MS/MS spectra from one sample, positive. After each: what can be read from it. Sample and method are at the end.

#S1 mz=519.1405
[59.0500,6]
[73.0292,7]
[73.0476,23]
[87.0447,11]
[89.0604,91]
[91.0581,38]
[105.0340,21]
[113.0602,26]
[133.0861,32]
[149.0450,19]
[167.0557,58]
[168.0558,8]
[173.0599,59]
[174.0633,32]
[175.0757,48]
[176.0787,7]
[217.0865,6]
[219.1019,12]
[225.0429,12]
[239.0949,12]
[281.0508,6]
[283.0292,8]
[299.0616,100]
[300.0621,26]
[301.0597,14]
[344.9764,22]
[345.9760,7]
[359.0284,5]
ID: Likely metal adduct ion. (p = 0.79). Retention time: 606 s.

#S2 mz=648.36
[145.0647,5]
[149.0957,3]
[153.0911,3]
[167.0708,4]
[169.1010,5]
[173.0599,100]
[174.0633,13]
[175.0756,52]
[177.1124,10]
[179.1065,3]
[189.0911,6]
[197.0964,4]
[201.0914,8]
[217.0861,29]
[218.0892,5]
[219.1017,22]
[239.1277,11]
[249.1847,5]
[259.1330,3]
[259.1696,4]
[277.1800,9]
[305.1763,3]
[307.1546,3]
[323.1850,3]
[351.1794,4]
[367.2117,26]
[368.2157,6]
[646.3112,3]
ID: Not annotated. Retention time: 601 s.

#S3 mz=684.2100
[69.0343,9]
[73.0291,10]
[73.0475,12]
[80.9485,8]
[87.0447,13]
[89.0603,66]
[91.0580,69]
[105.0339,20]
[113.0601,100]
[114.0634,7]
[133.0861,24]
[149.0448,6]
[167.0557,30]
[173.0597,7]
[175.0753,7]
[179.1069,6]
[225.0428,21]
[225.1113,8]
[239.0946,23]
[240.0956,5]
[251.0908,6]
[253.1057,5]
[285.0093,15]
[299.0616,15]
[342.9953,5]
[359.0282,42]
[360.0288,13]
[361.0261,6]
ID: Low-mass fragments fit 113.0601 C6H9O2+, 89.0603 C4H9O2+, 87.0447 C4H7O2+, 73.0291 C3H5O2+, 69.0343 C4H5O+. Retention time: 602 s.

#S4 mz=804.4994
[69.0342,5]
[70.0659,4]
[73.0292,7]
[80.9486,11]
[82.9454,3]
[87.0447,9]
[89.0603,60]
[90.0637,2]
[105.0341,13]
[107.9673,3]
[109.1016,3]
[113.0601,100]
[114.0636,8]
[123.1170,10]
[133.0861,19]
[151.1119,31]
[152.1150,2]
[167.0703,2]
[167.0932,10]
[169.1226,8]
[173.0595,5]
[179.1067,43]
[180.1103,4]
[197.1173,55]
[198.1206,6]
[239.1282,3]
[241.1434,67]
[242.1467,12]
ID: Low-mass fragments fit 167.0932 C7H11N4O+, 123.1170 C9H15+, 113.0601 C6H9O2+, 89.0603 C4H9O2+, 87.0447 C4H7O2+, 73.0292 C3H5O2+, 69.0342 C4H5O+. Retention time: 604 s.

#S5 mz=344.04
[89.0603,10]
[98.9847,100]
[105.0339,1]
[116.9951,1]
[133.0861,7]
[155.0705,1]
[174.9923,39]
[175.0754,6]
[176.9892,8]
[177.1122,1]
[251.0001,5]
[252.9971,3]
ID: Low-mass fragments fit 89.0603 C4H9O2+. Retention time: 606 s.

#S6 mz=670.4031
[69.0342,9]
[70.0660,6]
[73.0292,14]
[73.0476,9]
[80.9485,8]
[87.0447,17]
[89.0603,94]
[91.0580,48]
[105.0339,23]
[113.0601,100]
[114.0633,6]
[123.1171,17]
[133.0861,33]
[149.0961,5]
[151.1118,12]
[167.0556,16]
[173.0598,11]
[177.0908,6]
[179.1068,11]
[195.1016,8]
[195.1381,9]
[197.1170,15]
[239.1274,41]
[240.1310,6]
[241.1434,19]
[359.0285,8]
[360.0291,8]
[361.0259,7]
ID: Low-mass fragments fit 123.1171 C9H15+, 113.0601 C6H9O2+, 89.0603 C4H9O2+, 87.0447 C4H7O2+, 73.0292 C3H5O2+, 70.0660 C4H8N+, 69.0342 C4H5O+. Retention time: 600 s.

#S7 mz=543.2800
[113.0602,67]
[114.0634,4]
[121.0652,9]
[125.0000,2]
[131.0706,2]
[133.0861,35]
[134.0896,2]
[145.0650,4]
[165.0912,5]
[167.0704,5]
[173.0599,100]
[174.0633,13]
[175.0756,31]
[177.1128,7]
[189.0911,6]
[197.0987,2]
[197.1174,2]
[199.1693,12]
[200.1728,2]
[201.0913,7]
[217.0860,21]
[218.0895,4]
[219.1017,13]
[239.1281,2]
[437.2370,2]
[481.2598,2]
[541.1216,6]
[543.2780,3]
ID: Low-mass fragments fit 121.0652 C8H9O+, 113.0602 C6H9O2+. Retention time: 605 s.

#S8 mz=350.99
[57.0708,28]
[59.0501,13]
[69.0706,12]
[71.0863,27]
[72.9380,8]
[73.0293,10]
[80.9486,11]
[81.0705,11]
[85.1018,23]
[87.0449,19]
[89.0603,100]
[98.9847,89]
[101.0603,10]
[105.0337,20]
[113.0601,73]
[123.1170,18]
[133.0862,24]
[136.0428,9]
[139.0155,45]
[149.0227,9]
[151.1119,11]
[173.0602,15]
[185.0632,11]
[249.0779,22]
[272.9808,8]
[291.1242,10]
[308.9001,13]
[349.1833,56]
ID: Low-mass fragments fit 123.1170 C9H15+, 113.0601 C6H9O2+, 101.0603 C5H9O2+, 89.0603 C4H9O2+, 87.0449 C4H7O2+, 85.1018 C6H13+, 81.0705 C6H9+, 71.0863 C5H11+, 69.0706 C5H9+. Retention time: 606 s.

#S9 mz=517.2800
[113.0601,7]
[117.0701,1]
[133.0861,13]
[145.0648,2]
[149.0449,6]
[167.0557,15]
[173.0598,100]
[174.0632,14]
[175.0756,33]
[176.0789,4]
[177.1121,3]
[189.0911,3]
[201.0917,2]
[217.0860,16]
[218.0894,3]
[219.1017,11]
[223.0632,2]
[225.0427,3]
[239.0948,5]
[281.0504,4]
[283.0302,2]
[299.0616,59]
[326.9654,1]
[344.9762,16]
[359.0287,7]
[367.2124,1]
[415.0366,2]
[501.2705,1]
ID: Low-mass fragments fit 113.0601 C6H9O2+. Retention time: 601 s.

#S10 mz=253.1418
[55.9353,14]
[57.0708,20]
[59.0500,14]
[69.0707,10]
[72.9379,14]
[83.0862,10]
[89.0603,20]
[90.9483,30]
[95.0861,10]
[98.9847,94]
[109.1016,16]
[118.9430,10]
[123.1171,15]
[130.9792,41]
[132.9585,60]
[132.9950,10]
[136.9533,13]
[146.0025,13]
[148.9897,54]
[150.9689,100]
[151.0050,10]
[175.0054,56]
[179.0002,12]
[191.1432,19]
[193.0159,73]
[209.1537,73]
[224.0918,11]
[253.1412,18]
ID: Low-mass fragments fit 123.1171 C9H15+, 109.1016 C8H13+, 95.0861 C7H11+, 89.0603 C4H9O2+, 83.0862 C6H11+, 69.0707 C5H9+, 59.0500 C3H7O+. Retention time: 603 s.

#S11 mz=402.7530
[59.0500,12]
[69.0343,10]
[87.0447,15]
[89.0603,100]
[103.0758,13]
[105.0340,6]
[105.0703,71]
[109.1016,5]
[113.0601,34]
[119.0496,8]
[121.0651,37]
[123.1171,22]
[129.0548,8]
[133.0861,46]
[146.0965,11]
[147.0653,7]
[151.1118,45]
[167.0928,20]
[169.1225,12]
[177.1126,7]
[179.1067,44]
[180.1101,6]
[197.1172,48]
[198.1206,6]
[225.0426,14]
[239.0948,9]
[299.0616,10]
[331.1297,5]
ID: Low-mass fragments fit 146.0965 C10H12N+, 129.0548 C6H9O3+, 123.1171 C9H15+, 121.0651 C8H9O+, 113.0601 C6H9O2+, 109.1016 C8H13+, 105.0703 C8H9+, 103.0758 C5H11O2+, 89.0603 C4H9O2+, 87.0447 C4H7O2+, 69.0343 C4H5O+, 59.0500 C3H7O+. Retention time: 604 s.

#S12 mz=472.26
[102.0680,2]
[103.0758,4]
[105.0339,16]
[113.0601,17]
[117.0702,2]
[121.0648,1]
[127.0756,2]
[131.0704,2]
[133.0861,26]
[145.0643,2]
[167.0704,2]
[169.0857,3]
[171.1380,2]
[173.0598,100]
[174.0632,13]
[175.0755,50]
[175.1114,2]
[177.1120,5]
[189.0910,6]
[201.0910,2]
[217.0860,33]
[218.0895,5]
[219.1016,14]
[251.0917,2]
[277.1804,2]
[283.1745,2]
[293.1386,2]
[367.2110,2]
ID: Low-mass fragments fit 113.0601 C6H9O2+. Retention time: 606 s.

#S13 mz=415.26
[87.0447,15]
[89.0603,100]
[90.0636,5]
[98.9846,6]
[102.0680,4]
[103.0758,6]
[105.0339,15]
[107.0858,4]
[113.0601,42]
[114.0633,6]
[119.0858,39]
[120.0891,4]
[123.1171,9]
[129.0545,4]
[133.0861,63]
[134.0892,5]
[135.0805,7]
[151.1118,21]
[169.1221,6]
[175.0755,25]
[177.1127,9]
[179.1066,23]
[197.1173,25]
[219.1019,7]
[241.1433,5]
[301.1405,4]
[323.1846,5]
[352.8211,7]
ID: Low-mass fragments fit 123.1171 C9H15+, 119.0858 C9H11+, 113.0601 C6H9O2+, 103.0758 C5H11O2+, 89.0603 C4H9O2+, 87.0447 C4H7O2+. Retention time: 605 s.

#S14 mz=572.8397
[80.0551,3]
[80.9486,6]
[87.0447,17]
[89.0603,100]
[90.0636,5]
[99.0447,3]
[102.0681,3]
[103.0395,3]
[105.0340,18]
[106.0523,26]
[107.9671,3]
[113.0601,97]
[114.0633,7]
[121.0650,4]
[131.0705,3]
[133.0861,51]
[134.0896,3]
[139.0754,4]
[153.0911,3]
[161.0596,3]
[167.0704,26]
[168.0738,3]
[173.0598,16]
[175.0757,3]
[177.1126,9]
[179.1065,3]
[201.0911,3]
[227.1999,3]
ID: Low-mass fragments fit 113.0601 C6H9O2+, 89.0603 C4H9O2+, 87.0447 C4H7O2+. Retention time: 601 s.

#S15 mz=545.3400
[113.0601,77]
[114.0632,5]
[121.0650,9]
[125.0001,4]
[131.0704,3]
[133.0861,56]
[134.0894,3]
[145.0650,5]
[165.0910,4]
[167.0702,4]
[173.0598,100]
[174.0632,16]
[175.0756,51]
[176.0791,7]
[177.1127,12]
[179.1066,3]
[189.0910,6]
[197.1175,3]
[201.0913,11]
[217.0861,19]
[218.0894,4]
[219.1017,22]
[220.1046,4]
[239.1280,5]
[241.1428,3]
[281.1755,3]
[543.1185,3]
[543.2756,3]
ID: Low-mass fragments fit 121.0650 C8H9O+, 113.0601 C6H9O2+. Retention time: 605 s.

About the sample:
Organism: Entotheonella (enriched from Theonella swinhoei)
Mass spectrometer: Q Exactive
Project: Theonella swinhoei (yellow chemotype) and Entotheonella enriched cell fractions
